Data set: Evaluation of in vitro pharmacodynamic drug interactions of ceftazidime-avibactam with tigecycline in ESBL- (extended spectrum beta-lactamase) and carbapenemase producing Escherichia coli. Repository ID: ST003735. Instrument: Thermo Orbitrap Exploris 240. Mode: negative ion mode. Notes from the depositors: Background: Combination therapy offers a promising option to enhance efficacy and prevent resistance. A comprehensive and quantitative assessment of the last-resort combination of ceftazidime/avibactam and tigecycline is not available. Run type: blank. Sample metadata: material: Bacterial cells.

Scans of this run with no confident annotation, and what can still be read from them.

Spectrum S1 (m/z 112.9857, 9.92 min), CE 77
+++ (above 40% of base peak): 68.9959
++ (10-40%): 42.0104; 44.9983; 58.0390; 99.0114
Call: Tentatively Trifluoroacetic acid, O=C(O)C(F)(F)F (C2HF3O2, [M-H]-). Class: Carboxylic acids and derivatives. This scan alone may not settle the call.
Assigned peaks: 68.9959 CF3- (loss of CO2)
Chance of each structure for C2HF3O2 [M-H]-: Trifluoroacetic acid, O=C(O)C(F)(F)F, p=54%; 2,2-difluoro-2-hydroxyacetyl fluoride, O=C(F)C(O)(F)F, p=9%; 3,3,4-trifluorodioxetane, FC1OOC1(F)F, p=5%; not listed, p=32%

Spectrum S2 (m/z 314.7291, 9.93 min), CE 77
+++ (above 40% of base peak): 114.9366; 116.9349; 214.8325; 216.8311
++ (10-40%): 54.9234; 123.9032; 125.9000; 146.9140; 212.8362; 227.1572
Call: Likely inorganic or metal-containing ion.

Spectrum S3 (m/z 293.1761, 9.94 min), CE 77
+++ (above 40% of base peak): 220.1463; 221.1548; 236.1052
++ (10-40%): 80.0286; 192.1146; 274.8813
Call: Ranked ion formulas (unconfirmed): C17H25O4- (score 0.63, explains 70%). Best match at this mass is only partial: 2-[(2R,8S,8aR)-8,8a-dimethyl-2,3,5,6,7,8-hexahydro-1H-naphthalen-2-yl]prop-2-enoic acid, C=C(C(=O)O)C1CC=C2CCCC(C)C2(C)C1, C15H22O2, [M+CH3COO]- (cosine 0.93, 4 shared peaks).

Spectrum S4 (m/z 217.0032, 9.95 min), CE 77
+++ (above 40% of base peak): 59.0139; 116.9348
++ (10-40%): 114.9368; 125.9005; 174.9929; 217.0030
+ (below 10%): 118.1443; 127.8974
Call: Losses from the precursor: C2H2O to 174.9929.

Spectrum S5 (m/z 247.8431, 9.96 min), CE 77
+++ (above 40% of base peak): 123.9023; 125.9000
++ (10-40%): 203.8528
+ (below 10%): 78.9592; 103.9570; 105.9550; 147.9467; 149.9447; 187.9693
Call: Likely inorganic or metal-containing ion.

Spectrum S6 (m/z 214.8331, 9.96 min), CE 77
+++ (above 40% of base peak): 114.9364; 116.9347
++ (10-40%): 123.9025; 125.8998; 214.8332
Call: Likely inorganic or metal-containing ion.

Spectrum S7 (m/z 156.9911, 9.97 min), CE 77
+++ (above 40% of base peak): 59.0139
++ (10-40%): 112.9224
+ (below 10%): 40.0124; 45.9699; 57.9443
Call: Losses from the precursor: H3PO4 to 59.0139.

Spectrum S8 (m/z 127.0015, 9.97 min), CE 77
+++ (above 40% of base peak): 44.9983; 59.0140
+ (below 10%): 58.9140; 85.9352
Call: Probably not a sample metabolite as such: salt cluster ion, C3H4O4Na-.

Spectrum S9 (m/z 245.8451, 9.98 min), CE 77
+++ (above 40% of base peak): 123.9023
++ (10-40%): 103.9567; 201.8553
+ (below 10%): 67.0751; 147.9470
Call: Likely inorganic or metal-containing ion.

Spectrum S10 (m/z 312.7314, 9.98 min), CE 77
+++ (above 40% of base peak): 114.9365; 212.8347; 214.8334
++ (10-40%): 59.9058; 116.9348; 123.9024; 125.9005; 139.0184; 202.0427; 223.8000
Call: Likely inorganic or metal-containing ion.

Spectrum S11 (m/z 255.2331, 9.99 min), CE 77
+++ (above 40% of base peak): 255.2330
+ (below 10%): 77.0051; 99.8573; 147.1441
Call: Best ion formula, uncertain: C16H31O2-.

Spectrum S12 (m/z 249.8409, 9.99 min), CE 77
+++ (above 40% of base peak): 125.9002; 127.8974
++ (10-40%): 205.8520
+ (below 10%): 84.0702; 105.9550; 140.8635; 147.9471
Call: Likely inorganic or metal-containing ion.

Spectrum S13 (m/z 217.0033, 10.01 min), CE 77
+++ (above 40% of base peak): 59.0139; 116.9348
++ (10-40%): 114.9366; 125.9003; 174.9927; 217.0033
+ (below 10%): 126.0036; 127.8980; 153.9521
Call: Losses from the precursor: C2H2O to 174.9927.

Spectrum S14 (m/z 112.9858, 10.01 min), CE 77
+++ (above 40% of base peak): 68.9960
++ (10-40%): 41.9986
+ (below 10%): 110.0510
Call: Tentatively Trifluoroacetic acid, O=C(O)C(F)(F)F or a related isomer (C2HF3O2, [M-H]-). Class: Carboxylic acids and derivatives.
Assigned peaks: 68.9960 CF3- (loss of CO2)
Chance of each structure for C2HF3O2 [M-H]-: Trifluoroacetic acid, O=C(O)C(F)(F)F, p=49%; not listed, p=51%

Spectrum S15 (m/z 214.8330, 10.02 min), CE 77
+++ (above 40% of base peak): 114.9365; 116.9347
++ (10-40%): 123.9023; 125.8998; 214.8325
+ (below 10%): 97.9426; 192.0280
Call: Likely inorganic or metal-containing ion.

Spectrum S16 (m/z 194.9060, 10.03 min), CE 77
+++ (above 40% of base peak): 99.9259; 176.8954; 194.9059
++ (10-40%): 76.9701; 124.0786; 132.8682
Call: Likely inorganic or metal-containing ion.

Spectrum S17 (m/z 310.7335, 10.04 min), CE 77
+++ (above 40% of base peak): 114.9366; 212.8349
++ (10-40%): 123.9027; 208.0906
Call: Likely inorganic or metal-containing ion.

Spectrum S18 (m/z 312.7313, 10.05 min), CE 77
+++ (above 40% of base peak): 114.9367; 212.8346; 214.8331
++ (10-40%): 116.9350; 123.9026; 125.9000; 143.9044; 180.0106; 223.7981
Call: Likely inorganic or metal-containing ion.

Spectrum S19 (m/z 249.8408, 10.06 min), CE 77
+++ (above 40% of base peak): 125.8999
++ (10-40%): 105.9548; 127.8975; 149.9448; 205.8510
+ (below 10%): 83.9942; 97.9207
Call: Likely inorganic or metal-containing ion.
